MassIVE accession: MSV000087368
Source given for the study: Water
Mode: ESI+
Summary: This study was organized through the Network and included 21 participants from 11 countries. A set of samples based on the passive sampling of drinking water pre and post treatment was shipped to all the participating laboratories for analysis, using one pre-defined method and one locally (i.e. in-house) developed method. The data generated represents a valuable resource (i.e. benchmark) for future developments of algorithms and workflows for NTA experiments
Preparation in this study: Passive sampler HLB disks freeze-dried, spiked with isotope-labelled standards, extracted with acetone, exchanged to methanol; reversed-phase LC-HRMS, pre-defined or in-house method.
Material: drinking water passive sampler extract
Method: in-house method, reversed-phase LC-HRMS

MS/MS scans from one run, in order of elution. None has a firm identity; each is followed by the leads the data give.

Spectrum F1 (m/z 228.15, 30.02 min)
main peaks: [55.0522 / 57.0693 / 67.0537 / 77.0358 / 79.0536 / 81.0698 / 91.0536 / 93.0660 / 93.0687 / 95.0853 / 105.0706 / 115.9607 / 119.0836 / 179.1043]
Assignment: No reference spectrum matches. No formula scored well. Small ions: 95.0853 C7H11+, 81.0698 C6H9+.

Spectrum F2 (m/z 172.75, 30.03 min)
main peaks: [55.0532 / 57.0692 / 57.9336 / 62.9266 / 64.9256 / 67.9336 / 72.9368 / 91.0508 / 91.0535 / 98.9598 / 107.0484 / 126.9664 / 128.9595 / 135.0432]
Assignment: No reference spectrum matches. No formula scored well.

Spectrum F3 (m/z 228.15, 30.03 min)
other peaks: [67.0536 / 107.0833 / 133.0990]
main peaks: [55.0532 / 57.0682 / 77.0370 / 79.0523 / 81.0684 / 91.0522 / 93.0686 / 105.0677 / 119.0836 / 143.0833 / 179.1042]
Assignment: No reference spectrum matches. No formula scored well.

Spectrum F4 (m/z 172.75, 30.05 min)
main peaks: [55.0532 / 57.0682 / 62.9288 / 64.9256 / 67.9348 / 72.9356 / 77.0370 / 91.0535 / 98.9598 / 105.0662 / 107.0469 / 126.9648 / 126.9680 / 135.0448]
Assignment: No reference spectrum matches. No formula scored well.

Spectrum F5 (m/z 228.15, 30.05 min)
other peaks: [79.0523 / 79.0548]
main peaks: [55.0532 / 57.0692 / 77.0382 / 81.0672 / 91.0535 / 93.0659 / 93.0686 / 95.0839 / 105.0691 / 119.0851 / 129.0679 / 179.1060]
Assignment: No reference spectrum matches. No formula scored well. Small ions: 77.0382 C6H5+.

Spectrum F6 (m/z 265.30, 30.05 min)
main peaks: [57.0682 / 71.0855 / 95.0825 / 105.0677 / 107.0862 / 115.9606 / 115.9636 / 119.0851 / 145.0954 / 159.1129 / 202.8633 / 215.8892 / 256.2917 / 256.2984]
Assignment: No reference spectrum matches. No formula scored well.

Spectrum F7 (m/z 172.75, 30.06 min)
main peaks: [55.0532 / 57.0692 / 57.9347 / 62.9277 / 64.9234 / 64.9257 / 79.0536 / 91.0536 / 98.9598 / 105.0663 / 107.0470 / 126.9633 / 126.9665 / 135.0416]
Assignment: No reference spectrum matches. No formula scored well.

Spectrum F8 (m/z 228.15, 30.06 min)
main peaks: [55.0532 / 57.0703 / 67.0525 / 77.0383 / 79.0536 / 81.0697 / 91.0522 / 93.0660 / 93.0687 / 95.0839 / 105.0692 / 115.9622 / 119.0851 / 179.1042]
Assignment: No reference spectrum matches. No formula scored well. Small ions: 119.0851 C9H11+, 81.0697 C6H9+, 77.0383 C6H5+, 57.0703 C4H9+.

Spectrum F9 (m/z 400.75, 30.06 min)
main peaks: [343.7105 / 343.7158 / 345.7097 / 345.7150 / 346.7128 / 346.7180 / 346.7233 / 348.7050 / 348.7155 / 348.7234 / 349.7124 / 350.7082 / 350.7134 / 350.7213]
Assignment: Reads as inorganic or metal-containing ion.

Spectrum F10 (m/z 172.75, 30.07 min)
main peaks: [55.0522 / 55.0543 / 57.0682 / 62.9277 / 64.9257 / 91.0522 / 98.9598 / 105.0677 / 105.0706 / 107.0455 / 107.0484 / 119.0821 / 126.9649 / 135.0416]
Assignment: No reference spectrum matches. No formula scored well.

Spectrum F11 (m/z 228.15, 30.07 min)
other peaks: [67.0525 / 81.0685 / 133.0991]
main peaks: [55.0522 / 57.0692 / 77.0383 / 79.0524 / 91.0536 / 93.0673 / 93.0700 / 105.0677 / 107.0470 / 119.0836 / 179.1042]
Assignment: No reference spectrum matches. No formula scored well. Small ions: 93.0700 C7H9+, 77.0383 C6H5+.

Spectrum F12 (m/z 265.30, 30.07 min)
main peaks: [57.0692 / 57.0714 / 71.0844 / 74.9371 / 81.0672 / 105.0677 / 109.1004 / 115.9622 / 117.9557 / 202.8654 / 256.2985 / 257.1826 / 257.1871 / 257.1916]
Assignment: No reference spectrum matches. No formula scored well.

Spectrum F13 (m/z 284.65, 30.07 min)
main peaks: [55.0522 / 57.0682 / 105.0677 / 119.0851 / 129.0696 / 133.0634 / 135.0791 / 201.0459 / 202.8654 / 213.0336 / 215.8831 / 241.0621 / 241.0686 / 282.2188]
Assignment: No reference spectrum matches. No formula scored well.

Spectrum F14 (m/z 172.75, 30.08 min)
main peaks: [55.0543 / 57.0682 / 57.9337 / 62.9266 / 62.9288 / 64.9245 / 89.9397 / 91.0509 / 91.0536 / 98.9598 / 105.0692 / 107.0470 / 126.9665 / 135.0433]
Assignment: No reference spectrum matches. No formula scored well.

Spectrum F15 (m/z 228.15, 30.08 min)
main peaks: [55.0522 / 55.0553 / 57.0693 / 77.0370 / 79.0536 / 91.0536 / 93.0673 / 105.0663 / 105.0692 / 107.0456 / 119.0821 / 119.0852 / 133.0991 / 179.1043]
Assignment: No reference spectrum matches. No formula scored well. Small ions: 119.0852 C9H11+.

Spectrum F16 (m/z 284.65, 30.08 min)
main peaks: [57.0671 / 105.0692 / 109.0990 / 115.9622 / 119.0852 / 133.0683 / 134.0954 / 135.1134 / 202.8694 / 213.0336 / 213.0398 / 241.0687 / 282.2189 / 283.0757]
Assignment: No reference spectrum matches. No formula scored well.

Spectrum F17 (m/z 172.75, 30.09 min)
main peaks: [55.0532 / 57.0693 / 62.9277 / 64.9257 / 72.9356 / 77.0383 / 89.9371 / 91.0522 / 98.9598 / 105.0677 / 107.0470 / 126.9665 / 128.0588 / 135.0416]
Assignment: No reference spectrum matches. No formula scored well.

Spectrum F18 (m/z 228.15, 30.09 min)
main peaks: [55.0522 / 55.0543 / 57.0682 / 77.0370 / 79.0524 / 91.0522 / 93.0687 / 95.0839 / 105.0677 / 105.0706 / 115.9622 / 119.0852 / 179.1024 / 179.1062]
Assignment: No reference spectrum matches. No formula scored well. Small ions: 119.0852 C9H11+, 55.0543 C4H7+.

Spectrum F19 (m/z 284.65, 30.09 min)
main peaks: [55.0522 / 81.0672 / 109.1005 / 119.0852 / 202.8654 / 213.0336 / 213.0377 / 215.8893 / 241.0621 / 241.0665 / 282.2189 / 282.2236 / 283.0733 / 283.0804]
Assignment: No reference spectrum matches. No formula scored well.

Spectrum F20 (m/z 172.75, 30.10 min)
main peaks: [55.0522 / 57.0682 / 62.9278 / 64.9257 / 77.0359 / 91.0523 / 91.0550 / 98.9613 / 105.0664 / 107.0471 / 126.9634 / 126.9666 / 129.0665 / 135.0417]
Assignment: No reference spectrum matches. No formula scored well.

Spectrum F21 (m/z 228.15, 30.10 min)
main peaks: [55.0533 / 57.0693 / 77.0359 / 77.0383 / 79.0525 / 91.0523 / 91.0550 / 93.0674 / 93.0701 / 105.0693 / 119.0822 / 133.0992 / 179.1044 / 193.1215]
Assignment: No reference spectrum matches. No formula scored well. Small ions: 93.0701 C7H9+, 77.0383 C6H5+.

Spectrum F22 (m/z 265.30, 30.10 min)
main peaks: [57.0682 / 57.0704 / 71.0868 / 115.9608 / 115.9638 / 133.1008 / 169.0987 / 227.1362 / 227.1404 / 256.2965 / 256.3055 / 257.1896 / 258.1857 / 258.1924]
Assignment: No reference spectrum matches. No formula scored well. Small ions: 57.0704 C4H9+.

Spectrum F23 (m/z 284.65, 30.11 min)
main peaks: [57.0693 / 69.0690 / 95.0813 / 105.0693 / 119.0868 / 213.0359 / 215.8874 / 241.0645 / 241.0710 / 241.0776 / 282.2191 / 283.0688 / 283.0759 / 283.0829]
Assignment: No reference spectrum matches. No formula scored well.

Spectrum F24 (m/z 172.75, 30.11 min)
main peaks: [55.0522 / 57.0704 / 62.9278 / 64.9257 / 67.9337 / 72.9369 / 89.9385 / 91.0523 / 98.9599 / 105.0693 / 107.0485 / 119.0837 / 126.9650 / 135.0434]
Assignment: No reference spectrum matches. No formula scored well.

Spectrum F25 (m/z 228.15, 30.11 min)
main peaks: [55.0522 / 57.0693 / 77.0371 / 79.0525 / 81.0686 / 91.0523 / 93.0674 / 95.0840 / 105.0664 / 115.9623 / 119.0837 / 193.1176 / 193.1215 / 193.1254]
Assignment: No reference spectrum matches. No formula scored well.

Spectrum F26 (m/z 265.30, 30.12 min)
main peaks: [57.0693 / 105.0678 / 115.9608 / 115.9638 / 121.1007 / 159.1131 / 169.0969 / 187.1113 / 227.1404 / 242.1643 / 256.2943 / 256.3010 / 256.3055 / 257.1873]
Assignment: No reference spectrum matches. No formula scored well.

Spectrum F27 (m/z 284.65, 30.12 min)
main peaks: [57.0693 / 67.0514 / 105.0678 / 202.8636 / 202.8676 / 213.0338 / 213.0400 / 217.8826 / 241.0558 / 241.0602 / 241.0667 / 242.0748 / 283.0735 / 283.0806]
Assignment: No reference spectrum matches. No formula scored well.

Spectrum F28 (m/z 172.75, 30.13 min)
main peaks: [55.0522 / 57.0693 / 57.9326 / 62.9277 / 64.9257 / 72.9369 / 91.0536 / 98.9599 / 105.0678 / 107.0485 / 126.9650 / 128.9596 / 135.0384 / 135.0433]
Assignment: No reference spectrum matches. No formula scored well.

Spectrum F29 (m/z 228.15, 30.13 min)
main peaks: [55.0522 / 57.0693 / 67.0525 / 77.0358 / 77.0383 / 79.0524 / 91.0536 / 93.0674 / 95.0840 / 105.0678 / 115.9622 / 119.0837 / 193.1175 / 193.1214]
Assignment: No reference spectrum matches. No formula scored well. Small ions: 77.0383 C6H5+.
